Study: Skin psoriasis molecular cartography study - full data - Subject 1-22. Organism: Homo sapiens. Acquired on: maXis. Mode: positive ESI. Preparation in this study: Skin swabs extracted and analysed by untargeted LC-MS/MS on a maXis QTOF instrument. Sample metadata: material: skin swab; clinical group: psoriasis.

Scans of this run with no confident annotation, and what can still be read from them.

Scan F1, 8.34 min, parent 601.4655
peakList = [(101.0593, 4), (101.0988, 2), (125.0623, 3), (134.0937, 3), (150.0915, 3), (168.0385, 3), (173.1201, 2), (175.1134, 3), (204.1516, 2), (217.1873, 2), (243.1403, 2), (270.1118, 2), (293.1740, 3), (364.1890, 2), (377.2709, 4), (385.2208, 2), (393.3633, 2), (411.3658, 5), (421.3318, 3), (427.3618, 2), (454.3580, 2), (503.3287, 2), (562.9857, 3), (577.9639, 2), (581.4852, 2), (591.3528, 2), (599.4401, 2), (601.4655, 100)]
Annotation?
Ion formula probably C32H66NaO8+. Another ion of the same compound would help confirm this.

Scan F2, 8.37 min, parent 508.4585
peakList = [(89.0583, 6), (99.0438, 6, "C5H7O2+"), (153.1248, 4), (168.1082, 7), (169.2042, 6), (177.1128, 9), (191.1112, 6), (195.1387, 4, "C12H19O2+"), (207.1059, 6), (227.1332, 4), (235.1569, 5), (239.1482, 4, "C10H23O6+"), (293.1735, 7), (325.1986, 5), (327.2110, 5), (341.3481, 5), (386.3675, 5), (391.2264, 5), (403.3773, 6, "C24H51O4+ loss of C4H11NO2"), (404.3779, 4), (466.2317, 5), (468.1556, 5), (491.4314, 100, "C28H59O6+ loss of NH3"), (492.4456, 25), (493.3930, 7), (493.6593, 4), (505.3881, 5), (508.4533, 27, "C28H62NO6+ (precursor)")]
Best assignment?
Likely formula C28H58O6 ([M+NH4]+, ion C28H62NO6+). Class: Organooxygen compounds. This scan alone may not settle the call.
Chance of each structure for C28H58O6 [M+NH4]+: 0.36 2-[2-[2-[2-(2-octadecoxyethoxy)ethoxy]ethoxy]ethoxy]ethanol, CCCCCCCCCCCCCCCCCCOCCOCCOCCOCCOCCO; 0.64 none of these

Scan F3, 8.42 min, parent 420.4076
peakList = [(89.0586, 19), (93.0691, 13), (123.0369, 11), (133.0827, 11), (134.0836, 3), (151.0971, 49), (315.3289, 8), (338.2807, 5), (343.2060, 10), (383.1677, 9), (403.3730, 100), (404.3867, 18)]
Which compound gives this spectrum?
Ion formula probably C24H54NO4+. This scan alone may not settle the call. Much of the strong signal is not assigned to this ion.

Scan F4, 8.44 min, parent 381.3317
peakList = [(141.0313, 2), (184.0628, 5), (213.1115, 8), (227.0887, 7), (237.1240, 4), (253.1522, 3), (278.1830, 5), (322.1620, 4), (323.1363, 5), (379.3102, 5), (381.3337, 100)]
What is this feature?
Ion formula probably C22H46NaO3+. Another ion of the same compound would help confirm this.

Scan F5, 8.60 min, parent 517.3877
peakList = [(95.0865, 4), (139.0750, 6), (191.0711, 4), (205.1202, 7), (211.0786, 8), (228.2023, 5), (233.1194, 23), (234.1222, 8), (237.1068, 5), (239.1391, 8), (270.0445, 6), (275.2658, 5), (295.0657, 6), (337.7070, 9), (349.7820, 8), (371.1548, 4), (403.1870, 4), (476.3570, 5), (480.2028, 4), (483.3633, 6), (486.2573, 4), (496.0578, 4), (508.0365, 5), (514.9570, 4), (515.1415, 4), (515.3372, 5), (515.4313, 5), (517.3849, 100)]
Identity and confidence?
Ion formula probably C30H54NaO5+. This scan alone may not settle the call.

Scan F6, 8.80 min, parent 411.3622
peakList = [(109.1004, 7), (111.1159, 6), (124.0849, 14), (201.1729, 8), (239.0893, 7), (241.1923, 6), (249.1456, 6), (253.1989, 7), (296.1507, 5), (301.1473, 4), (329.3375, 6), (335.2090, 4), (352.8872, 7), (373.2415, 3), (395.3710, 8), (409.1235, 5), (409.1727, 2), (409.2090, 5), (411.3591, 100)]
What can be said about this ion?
Ion formula probably C29H47O+. This scan alone may not settle the call.

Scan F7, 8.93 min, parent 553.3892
peakList = [(113.0955, 2, "C7H13O+"), (125.0851, 3), (142.9371, 2), (193.1220, 3, "C12H17O2+"), (195.1427, 1), (213.1640, 2, "C16H21+"), (249.9896, 2), (256.1212, 3), (262.2543, 7), (263.2037, 3), (295.1402, 1), (296.2996, 2), (298.3455, 3), (312.1809, 1), (313.1814, 33, "C20H25O3+"), (314.1850, 5), (327.1349, 1), (335.1588, 2), (351.3275, 2, "C23H43O2+"), (397.3684, 1, "C25H49O3+ loss of C8H5NaO2"), (408.9377, 2), (411.3759, 4), (519.3926, 2), (534.4807, 1), (550.6190, 5), (551.2690, 2), (551.6152, 3), (553.3904, 100, "C33H54NaO5+ (precursor)")]
What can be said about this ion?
[M+Na]+ of C33H54O5; a weak lead is vitamin e succinate, Cc1c(C)c2c(c(C)c1OC(=O)CCC(=O)O)CCC(C)(CCCC(C)CCCC(C)CCCC(C)C)O2 or something close to it. Class: Prenol lipids. This scan alone may not settle the call.
Chance of each structure for C33H54O5 [M+Na]+: 0.54 vitamin e succinate, Cc1c(C)c2c(c(C)c1OC(=O)CCC(=O)O)CCC(C)(CCCC(C)CCCC(C)CCCC(C)C)O2; 0.46 none of these

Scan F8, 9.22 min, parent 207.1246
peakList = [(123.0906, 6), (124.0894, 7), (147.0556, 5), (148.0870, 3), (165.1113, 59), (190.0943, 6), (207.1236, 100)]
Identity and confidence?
Ion formula C10H15N4O+; adduct and structure open. This scan alone may not settle the call.

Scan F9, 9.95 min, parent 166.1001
peakList = [(84.0479, 3), (124.0864, 40, "C6H10N3+ loss of C2H2O"), (125.0860, 5), (126.0765, 4), (166.0975, 100, "C8H12N3O+ (precursor)")]
Identity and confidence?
Likely formula C8H11N3O ([M+H]+, ion C8H12N3O+).
Chance of each structure for C8H11N3O [M+H]+: 0.08 CC(=O)Nc1ccc(C)c(N)n1 (in silico); 0.08 N-(2,4-diaminophenyl)acetamide, CC(=O)Nc1ccc(N)cc1N; 0.04 CC(=O)Nc1nc(N)ccc1C (in silico); 0.04 CC(=O)Nc1cc(C)cc(N)n1 (in silico); 0.76 none of these
